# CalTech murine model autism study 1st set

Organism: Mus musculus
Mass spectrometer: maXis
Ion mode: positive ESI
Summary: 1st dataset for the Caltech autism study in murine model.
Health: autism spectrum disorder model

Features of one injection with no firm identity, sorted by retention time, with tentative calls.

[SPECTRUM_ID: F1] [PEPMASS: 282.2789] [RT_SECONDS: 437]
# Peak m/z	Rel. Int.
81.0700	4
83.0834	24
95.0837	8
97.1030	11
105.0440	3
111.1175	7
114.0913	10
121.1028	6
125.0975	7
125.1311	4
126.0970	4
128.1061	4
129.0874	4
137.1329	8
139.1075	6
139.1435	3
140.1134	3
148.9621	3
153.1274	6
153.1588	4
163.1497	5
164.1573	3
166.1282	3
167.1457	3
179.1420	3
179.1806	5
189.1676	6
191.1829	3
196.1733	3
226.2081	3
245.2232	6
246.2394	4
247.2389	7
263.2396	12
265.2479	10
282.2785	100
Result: Composition C18H36NO+; not identified further.

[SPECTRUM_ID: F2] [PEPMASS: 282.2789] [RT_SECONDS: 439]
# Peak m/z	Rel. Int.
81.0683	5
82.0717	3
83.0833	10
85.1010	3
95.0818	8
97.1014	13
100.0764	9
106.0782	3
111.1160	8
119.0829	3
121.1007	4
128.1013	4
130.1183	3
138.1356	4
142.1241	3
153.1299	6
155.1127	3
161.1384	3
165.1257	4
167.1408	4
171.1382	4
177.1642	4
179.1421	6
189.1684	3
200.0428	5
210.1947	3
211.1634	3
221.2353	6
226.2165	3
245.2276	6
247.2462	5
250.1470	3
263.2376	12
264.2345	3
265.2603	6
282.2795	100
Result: A weak lead: FA 18:1 amide, C18H35NO, [M+H]+.

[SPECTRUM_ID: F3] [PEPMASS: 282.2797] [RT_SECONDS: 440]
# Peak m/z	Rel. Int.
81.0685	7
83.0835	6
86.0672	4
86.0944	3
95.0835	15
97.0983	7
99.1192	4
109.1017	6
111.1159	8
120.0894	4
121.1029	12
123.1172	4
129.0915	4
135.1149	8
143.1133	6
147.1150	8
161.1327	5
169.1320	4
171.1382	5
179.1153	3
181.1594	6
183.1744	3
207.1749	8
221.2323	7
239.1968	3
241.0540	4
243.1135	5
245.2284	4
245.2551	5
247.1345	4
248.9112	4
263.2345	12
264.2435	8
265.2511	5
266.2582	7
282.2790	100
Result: Composition C18H36NO+; not identified further. This scan alone may not settle the call.

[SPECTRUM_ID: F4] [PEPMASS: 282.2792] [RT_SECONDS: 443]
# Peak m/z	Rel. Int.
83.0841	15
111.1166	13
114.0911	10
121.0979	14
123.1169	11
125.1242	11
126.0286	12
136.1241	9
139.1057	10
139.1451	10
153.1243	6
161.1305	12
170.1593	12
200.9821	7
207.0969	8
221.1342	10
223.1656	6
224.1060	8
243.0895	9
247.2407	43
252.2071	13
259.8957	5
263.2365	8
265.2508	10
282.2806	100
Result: Neutral losses: NH3 to 265.2508, H2O + NH3 to 247.2407. Low-mass fragments fit 123.1169 C9H15+, 111.1166 C8H15+, 83.0841 C6H11+. No formula scored well. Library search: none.

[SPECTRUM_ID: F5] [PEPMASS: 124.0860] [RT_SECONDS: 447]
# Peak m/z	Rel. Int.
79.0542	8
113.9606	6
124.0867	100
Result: Best ion formula, uncertain: C6H10N3+. This scan alone may not settle the call.

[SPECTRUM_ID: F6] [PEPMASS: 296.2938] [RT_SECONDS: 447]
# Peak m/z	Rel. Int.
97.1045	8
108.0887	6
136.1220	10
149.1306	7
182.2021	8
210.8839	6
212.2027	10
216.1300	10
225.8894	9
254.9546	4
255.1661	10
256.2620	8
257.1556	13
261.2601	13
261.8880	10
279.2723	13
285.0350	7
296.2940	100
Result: Best ion formula, uncertain: C19H38NO+. This scan alone may not settle the call.

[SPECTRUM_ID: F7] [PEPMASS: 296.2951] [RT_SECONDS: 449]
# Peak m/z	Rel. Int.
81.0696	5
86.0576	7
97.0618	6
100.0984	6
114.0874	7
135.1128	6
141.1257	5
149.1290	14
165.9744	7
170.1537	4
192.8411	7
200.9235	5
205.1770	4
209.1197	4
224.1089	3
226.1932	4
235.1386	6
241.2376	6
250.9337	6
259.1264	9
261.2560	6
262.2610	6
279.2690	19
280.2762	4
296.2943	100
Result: Best ion formula, uncertain: C19H38NO+.

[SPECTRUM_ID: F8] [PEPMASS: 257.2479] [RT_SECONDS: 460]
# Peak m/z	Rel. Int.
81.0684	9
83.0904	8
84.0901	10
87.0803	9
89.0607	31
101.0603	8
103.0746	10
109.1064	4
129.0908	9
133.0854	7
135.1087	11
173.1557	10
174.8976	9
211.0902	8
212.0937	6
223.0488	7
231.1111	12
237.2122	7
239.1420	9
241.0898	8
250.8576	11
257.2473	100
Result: C16H33O2+; most likely C16H32O2 as [M+H]+. No structure assigned.

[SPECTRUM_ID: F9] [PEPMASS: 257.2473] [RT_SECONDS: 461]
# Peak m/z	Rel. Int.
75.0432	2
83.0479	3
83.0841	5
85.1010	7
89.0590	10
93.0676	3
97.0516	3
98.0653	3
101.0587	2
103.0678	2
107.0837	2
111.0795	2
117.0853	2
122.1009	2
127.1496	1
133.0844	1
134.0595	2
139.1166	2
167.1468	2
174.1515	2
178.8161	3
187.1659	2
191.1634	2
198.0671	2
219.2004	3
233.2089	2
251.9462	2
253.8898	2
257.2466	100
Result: C16H33O2+; most likely C16H32O2 as [M+H]+. No structure assigned.

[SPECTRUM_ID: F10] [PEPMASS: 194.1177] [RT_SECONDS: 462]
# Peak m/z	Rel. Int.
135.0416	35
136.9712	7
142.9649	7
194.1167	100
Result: Composition C11H16NO2+; not identified further.

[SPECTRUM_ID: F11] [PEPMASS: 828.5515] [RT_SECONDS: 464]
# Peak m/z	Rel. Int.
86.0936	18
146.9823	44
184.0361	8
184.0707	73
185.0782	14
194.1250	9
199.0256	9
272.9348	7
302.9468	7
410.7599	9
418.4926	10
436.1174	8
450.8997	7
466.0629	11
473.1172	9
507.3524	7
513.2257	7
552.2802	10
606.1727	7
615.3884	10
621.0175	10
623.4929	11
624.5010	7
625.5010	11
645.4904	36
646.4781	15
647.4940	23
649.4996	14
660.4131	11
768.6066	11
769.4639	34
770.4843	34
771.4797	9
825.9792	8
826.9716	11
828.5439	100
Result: Best ion formula, uncertain: C46H80NNaO8P+. Likely class: Glycerophospholipids. Confidence 0.58.
Peaks:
  146.9823 = C2H5NaO4P+
  185.0782 = C7H14NaO4+
  507.3524 = C28H53NaO4P+
  770.4843 = C43H72NaO8P+•
  771.4797 = C42H71NNaO8P+•
  828.5439 = precursor

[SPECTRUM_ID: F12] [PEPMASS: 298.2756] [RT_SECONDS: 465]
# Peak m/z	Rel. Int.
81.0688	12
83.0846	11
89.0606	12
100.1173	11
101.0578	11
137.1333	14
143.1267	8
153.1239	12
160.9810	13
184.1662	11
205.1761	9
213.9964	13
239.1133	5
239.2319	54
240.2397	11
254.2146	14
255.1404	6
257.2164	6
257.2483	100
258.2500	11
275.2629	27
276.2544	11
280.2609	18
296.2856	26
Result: Composition C18H36NO2+; not identified further. This scan alone may not settle the call. Some main peaks are unassigned, so the spectrum may be mixed.

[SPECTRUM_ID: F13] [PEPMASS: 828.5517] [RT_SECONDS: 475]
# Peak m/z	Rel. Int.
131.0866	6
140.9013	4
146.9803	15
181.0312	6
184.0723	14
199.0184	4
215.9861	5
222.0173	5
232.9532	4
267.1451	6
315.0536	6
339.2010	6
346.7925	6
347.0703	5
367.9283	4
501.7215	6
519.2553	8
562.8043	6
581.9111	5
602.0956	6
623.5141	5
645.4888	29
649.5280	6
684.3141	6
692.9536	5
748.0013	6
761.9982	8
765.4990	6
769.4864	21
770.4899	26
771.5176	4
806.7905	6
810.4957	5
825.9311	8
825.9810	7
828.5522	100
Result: A weak lead: PC O-38:7;O, C46H80NO8P, [M+Na]+.

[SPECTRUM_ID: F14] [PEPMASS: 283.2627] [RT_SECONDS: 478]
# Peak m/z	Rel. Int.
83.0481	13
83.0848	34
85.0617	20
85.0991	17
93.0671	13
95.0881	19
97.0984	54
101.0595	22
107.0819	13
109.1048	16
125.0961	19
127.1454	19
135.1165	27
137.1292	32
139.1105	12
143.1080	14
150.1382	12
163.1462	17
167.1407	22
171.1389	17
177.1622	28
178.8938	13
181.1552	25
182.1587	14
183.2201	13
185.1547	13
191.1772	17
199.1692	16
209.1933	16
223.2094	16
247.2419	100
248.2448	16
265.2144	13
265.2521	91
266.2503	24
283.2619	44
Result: Composition C18H35O2+; not identified further. Some main peaks are unassigned, so the spectrum may be mixed.

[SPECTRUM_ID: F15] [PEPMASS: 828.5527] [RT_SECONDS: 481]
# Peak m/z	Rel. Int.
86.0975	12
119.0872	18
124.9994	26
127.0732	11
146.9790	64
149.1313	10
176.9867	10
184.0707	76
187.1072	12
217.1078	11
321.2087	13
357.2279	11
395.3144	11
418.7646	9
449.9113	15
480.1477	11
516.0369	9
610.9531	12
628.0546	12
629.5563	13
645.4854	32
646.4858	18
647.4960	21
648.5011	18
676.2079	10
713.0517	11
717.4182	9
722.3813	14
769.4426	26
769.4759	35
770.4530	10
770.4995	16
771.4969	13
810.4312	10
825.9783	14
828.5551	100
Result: Best ion formula, uncertain: C46H80NNaO8P+. This scan alone may not settle the call.

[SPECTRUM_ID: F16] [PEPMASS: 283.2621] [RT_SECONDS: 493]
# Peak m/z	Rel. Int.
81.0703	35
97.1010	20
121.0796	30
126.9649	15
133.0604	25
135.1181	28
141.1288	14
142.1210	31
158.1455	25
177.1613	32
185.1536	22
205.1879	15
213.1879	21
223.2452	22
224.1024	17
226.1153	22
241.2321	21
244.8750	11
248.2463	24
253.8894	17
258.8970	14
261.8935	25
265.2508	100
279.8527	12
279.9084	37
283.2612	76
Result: Likely the lipid FA 18:1 (C18H34O2, [M+H]+). Some main peaks are unassigned, so the spectrum may be mixed.
